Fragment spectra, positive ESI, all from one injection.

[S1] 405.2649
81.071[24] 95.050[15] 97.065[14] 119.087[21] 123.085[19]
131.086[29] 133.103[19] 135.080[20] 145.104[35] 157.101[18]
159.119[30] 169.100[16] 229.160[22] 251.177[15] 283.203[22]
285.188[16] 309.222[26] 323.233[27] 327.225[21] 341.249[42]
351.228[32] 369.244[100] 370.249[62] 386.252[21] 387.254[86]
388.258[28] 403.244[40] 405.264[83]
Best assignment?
Ion formula C24H37O5+; adduct and structure open. Eluted at 3.3 min.

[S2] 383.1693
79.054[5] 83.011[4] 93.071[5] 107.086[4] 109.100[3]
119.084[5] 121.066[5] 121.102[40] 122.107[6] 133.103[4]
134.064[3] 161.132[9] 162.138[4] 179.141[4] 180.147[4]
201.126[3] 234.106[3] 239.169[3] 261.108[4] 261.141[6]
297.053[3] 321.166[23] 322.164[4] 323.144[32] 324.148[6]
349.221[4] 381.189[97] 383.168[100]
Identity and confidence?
Tentative composition C17H28NaO8+. A better scan would help confirm this. Eluted at 3.3 min.

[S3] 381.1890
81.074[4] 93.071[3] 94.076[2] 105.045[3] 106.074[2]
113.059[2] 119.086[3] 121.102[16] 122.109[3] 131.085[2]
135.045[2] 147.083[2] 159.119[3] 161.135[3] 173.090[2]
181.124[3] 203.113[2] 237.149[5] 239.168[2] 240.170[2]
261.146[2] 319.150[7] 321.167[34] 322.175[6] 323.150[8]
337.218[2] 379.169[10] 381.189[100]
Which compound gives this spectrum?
Tentative composition C18H30NaO7+. A better scan would help confirm this. Eluted at 3.4 min.

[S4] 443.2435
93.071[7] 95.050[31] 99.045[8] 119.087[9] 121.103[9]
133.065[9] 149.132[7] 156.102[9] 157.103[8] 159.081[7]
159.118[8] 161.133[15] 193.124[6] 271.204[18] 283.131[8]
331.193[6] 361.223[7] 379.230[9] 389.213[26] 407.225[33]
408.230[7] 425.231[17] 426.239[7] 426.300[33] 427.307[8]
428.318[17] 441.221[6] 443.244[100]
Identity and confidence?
Ion formula C26H35O6+; adduct and structure open. Eluted at 3.4 min.

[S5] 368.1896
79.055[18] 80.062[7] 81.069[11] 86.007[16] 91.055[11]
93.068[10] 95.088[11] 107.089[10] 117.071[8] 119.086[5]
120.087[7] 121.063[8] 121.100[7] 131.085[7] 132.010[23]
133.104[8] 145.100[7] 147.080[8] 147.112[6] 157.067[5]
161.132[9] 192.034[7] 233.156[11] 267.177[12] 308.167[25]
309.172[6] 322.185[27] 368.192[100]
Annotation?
Ion formula C19H30NO4S+; adduct and structure open. A better scan would help confirm this. Eluted at 3.4 min.

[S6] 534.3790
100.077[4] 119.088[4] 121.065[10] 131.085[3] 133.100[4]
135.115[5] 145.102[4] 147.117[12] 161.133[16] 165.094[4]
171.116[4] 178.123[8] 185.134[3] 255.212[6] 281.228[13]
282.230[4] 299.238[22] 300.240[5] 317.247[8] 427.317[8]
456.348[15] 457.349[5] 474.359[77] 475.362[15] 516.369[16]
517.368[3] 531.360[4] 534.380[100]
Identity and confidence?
Likely formula C31H51NO6 ([M+H]+, ion C31H52NO6+). Eluted at 3.4 min.
Peaks: 534.380: C31H52NO6+ (precursor); 516.369: C31H50NO5+ loss of H2O; 474.359: C29H48NO4+ loss of C2H4O2; 456.348: C29H46NO3+ loss of C2H6O3; 299.238: C21H31O+; 281.228: C21H29+; 255.212: C19H27+; 185.134: C14H17+; 178.123: C11H16NO+; 161.133: C12H17+; 147.117: C11H15+; 145.102: C11H13+; 121.065: C8H9O+; 100.077: C5H10NO+

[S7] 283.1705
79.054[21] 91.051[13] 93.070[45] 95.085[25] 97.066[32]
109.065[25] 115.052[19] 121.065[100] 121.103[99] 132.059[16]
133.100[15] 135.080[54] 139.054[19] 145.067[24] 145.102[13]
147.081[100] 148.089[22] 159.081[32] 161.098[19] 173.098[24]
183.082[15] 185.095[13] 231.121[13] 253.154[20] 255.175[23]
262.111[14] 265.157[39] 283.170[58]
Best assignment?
Ion formula C19H23O2+; adduct and structure open. May be an in-source fragment. Eluted at 3.4 min.

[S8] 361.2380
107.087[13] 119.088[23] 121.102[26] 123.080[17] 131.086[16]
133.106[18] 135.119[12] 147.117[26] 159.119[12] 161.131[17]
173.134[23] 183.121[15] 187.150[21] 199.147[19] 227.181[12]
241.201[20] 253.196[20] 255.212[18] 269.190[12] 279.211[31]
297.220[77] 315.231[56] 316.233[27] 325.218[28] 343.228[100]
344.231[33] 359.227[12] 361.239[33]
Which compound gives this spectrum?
Ion formula C22H33O4+; adduct and structure open. A better scan would help confirm this. Eluted at 3.5 min.

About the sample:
Sample origin: Homo sapiens
MS platform: maXis
Method: RP C18 LC-MS/MS positive, maXis qTOF
Extract: 90% ethanol
Material: feces (swab extract)
Dataset: AMG 500 antibiotics 09222016
Tags: Fecal, American Gut, antibiotic
